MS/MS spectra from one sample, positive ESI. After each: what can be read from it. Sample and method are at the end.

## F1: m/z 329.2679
[237.2202:100] (C16H29O+ (loss of C3H8O3)), [219.2105:60] (C16H27+ (loss of C3H10O4)), [311.2567:49] (C19H35O3+ (loss of H2O)), [255.2318:30] (C16H31O2+ (loss of C3H6O2)), [111.1157:28] (C8H15+), [220.2130:25], [121.1020:22] (C9H13+), [95.0820:20], [329.2727:20], [107.0867:17], [122.1030:16], [149.1293:15], [238.2251:15], [256.2390:14], [137.1299:13], [123.1171:11] (C9H15+), [233.0526:11], [177.1671:10]
Probably MG 16:1, C19H36O4, as [M+H]+. (p = 0.75). RT 6.7 min.

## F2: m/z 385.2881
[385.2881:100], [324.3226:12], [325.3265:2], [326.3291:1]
The ion is C20H42NaO5+. Another ion of the same compound would help confirm this. RT 6.7 min.

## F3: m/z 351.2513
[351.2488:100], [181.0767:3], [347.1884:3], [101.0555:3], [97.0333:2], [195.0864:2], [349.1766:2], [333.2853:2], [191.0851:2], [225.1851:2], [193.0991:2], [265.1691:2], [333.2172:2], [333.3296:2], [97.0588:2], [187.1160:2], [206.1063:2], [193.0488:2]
The ion is C19H36NaO4+. Another ion of the same compound would help confirm this. RT 6.7 min.

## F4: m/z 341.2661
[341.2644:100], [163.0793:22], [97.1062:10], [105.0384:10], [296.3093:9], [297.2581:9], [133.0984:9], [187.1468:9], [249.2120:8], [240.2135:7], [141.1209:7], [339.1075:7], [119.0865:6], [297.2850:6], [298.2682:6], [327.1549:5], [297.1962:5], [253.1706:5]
Tentative composition C20H37O4+. A better scan would help confirm this. RT 6.7 min.

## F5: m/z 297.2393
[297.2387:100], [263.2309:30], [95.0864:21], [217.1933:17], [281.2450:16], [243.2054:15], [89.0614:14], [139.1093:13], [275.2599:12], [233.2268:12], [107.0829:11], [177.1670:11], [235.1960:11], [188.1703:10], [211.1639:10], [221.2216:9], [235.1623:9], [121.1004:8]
The ion is C18H33O3+. A better scan would help confirm this. RT 6.8 min.

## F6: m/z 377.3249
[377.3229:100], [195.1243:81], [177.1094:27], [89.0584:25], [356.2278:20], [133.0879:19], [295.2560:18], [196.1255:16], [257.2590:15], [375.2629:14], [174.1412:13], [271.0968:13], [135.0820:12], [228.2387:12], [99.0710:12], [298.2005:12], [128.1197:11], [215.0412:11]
The ion is C21H45O5+. A better scan would help confirm this. RT 6.8 min.

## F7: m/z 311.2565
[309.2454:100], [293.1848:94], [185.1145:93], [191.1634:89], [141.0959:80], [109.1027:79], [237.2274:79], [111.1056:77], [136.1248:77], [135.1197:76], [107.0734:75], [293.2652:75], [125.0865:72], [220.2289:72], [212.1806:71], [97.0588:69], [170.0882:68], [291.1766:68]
Unknown. RT 6.8 min.

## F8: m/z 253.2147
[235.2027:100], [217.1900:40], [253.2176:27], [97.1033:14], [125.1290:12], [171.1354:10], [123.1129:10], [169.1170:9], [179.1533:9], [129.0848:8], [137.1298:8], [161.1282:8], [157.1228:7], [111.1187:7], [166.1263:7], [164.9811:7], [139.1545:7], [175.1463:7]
C16H29O2+; most likely C16H28O2 as [M+H]+. No structure assigned. RT 6.8 min.

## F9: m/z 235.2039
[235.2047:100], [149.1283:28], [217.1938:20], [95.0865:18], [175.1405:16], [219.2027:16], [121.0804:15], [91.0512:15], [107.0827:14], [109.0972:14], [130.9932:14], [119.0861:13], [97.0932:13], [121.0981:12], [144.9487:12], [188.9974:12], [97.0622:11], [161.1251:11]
The ion is C16H27O+. A better scan would help confirm this. Some main peaks are unassigned, so the spectrum may be mixed. RT 6.8 min.

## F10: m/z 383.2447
[107.0690:100] (C4H11O3+), [324.3268:22], [303.2885:9] (C18H39O3+ (loss of SO3)), [124.9895:8] (C2H5O4S+), [187.0263:7] (C4H11O6S+ (loss of C14H28)), [383.2400:6], [381.3433:6], [381.1881:5], [189.0255:4], [381.2556:4], [223.1268:3], [110.1012:3], [98.0968:3], [109.1020:3], [127.1460:3], [89.0645:3], [205.0426:3], [108.0702:3]
[M+H]+ of C18H38O6S; a weak lead is 2-(2-tetradecoxyethoxy)ethyl hydrogen sulfate, CCCCCCCCCCCCCCOCCOCCOS(=O)(=O)O or something close to it. (p = 0.60). RT 6.8 min.
Structure candidates for C18H38O6S [M+H]+, most likely first: 2-(2-tetradecoxyethoxy)ethyl hydrogen sulfate, CCCCCCCCCCCCCCOCCOCCOS(=O)(=O)O: 60% | none of these: 40%

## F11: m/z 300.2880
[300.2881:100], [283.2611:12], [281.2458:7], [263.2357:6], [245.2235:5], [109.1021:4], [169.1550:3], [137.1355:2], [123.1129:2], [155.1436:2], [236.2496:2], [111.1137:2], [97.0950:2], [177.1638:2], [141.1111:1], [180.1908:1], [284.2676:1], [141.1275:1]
The ion is C18H38NO2+. RT 6.8 min.

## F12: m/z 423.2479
[180.9881:100] (C4H6O6P+), [423.2489:36] (C20H40O7P+ (precursor)), [237.0511:25] (C8H14O6P+ (loss of C12H26O)), [367.1859:25] (C16H32O7P+ (loss of C4H8)), [293.1126:25] (C12H22O6P+ (loss of C8H18O)), [349.1756:14] (C16H30O6P+ (loss of C4H10O)), [311.1243:13] (C12H24O7P+ (loss of C8H16)), [198.9982:11] (C4H8O7P+), [162.9782:6] (C4H4O5P+), [368.1865:4], [181.9937:4], [152.9952:4], [255.0583:4], [294.1163:3], [238.0556:3], [134.9834:2]
Likely dibutyl 2-dibutoxyphosphorylbutanedioate, CCCCOC(=O)CC(C(=O)OCCCC)P(=O)(OCCCC)OCCCC (C20H39O7P, [M+H]+). (p = 0.76). RT 6.8 min.
Structure candidates for C20H39O7P [M+H]+, most likely first: dibutyl 2-dibutoxyphosphorylbutanedioate, CCCCOC(=O)CC(C(=O)OCCCC)P(=O)(OCCCC)OCCCC: 76% | none of these: 24%

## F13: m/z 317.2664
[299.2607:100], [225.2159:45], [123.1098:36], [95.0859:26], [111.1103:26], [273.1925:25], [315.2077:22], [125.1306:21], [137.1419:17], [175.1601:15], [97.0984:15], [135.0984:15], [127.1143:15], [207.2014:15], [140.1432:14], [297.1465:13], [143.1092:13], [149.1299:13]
Tentative composition C18H37O4+. Some main peaks are unassigned, so the spectrum may be mixed. RT 6.8 min.

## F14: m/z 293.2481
[293.2460:100] (C19H33O2+ (precursor)), [109.1011:18] (C8H13+ (loss of C11H20O2)), [95.0855:17] (C7H11+ (loss of C12H22O2)), [261.2197:15] (C18H29O+ (loss of CH4O)), [123.1159:14] (C9H15+ (loss of C10H18O2)), [137.1323:13] (C10H17+ (loss of C9H16O2)), [243.2105:10] (C18H27+ (loss of CH6O2)), [173.1277:8], [135.1190:7], [177.1294:7], [223.1667:7] (C14H23O2+ (loss of C5H10)), [81.0700:7] (C6H9+), [177.1646:6], [151.1467:6] (C11H19+ (loss of C8H14O2)), [159.1151:6] (C12H15+ (loss of C7H18O2)), [96.0883:5], [161.1326:5] (C12H17+ (loss of C7H16O2)), [179.1399:5]
Tentatively the lipid FA 18:3 methyl ester (C19H32O2, [M+H]+). (p = 0.53). RT 6.8 min.

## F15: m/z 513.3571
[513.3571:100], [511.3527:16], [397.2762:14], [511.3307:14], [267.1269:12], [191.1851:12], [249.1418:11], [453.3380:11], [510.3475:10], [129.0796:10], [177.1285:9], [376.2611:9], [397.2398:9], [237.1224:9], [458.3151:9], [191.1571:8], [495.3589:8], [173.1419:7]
Tentative composition C30H50NaO5+. A better scan would help confirm this. RT 6.9 min.

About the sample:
Sample origin: Homo sapiens
Instrument: maXis
Preparation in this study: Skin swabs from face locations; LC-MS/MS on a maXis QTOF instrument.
Time: end of washout, week 4
Treatment: no cleanser (washout, water only)
Material: facial skin swab
Study: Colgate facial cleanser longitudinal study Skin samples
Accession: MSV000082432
